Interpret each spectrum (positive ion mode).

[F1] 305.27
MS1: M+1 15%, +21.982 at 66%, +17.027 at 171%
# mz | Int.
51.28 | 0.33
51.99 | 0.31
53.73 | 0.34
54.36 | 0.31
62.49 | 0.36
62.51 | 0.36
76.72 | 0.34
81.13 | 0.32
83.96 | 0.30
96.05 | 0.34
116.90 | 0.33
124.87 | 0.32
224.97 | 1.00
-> The ion is C17H37O4+. This scan alone may not settle the call. Observed at 21.8 min. CE 30.

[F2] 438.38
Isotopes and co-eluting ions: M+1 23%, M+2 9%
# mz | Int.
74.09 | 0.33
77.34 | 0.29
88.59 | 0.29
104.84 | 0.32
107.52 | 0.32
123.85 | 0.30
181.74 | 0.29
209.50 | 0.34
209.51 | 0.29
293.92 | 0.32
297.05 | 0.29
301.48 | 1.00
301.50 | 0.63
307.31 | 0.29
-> The ion is C23H52NO6+. This scan alone may not settle the call. Observed at 21.8 min. CE 30.

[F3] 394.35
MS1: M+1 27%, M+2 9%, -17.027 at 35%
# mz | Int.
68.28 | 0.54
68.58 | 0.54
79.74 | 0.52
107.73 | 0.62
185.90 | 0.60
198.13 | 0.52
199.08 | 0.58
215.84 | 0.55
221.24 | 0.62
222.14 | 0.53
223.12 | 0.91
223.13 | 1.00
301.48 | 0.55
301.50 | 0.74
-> The ion is C21H48NO5+. This scan alone may not settle the call. Observed at 21.8 min. CE 30.

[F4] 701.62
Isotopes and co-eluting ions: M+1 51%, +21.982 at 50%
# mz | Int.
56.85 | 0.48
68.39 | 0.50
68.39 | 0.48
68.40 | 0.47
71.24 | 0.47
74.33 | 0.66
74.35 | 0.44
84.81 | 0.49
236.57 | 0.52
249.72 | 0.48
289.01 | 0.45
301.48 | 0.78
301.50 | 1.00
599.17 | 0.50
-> Best ion formula, uncertain: C42H82N2NaO4+. Another ion of the same compound would help confirm this. Observed at 21.7 min. CE 30.

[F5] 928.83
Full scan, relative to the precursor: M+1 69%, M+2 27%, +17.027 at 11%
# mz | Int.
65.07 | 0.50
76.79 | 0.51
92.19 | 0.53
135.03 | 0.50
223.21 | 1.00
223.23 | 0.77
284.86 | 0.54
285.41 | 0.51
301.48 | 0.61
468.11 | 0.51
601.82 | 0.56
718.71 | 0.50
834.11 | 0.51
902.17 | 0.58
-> Best ion formula, uncertain: C57H111NNaO6+. Another ion of the same compound would help confirm this. Observed at 21.8 min. CE 30.

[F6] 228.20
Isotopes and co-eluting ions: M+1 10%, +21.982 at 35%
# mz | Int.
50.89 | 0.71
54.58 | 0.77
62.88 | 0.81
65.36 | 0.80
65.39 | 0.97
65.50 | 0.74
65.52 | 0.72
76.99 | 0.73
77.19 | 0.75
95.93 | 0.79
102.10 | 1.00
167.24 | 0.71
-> The ion is C13H26NO2+. This scan alone may not settle the call. Observed at 21.8 min. CE 30.

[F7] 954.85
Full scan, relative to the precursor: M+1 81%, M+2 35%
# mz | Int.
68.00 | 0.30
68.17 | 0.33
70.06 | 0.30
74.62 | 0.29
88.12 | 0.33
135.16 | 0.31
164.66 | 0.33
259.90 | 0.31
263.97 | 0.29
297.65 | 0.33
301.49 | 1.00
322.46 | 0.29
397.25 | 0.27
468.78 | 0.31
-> Best ion formula, uncertain: C59H113NNaO6+. Another ion of the same compound would help confirm this. Observed at 21.7 min. CE 30.

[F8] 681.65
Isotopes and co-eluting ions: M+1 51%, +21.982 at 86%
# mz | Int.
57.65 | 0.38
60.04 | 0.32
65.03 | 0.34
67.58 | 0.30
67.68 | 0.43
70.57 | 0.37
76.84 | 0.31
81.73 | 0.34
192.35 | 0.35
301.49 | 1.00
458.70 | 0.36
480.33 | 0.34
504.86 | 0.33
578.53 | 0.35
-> The ion is C42H85N2O4+. This scan alone may not settle the call. Observed at 21.8 min. CE 30.

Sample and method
Instrument: Thermo Q Exactive HF-X Orbitrap
Study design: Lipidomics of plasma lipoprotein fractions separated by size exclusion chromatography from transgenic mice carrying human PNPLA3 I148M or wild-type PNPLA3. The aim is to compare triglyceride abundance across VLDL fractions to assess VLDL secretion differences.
Run details: run type: pooled QC; method: reversed phase C30, polarity switching; sample source: Plasma VLDL Fraction; material: Blood (plasma); sec fraction: QC Pool
Dataset: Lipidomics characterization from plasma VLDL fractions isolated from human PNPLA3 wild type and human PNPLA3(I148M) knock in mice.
